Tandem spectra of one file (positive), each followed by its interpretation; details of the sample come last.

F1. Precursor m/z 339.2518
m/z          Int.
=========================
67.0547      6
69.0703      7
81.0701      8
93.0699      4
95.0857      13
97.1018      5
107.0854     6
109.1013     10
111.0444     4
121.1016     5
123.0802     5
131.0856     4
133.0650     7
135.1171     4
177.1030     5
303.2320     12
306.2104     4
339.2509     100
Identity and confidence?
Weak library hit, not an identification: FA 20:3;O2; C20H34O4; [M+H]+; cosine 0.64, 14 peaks. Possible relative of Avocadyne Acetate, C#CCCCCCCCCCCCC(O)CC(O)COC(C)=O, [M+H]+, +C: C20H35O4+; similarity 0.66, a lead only. Candidate ion formulas, none certain: C20H35O4+, score 0.23. By mass alone: 135.1171 C10H15+, 131.0856 C10H11+, 121.1016 C9H13+, 111.0444 C6H7O2+, 109.1013 C8H13+, 107.0854 C8H11+, 97.1018 C7H13+, 95.0857 C7H11+, 93.0699 C7H9+, 81.0701 C6H9+, 69.0703 C5H9+, 67.0547 C5H7+. It comes off at 11.5 min.

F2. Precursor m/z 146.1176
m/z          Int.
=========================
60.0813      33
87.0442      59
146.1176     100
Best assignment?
Composition C7H16NO2+; not identified further. Confidence 1.00. It comes off at 11.9 min.
Chance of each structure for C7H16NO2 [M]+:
- Deoxycarnitine, C[N+](C)(C)CCCC(=O)O, p=0.21
- Acetylcholine, CC(=O)OCC[N+](C)(C)C, p=0.21
- other, p=0.58
Peak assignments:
- m/z 60.0813 C3H10N+
- m/z 87.0442 C4H7O2+
- m/z 146.1176 precursor

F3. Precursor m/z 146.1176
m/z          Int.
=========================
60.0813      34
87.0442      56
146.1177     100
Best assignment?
Composition C7H16NO2+; not identified further. Confidence 1.00. It comes off at 12.0 min.
Chance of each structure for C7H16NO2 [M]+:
- Deoxycarnitine, C[N+](C)(C)CCCC(=O)O, p=0.21
- Acetylcholine, CC(=O)OCC[N+](C)(C)C, p=0.21
- other, p=0.58
Peak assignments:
- m/z 60.0813 C3H10N+
- m/z 87.0442 C4H7O2+
- m/z 146.1177 precursor

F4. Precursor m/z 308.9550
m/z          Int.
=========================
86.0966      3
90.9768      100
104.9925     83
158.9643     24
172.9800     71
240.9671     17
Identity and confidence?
Likely inorganic or metal-containing ion. Confidence 0.80. It comes off at 14.3 min.

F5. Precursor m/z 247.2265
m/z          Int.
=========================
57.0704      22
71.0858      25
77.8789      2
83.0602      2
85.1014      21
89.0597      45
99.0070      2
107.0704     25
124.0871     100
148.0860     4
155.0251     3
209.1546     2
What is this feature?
Composition C14H31O3+; not identified further. Class: Organooxygen compounds. Confidence 0.99. It comes off at 11.8 min.
Peak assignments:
- m/z 57.0704 C4H9+
- m/z 71.0858 C5H11+
- m/z 85.1014 C6H13+
- m/z 107.0704 C4H11O3+

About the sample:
Source given for the study: 818|Bacteroides thetaiotaomicron
Instrument: Q Exactive
Time: 0 h
Treatment: Beef extract
Method: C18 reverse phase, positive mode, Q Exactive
Medium: PSB
Extract: C18 SPE, methanol-water (1:1)
Data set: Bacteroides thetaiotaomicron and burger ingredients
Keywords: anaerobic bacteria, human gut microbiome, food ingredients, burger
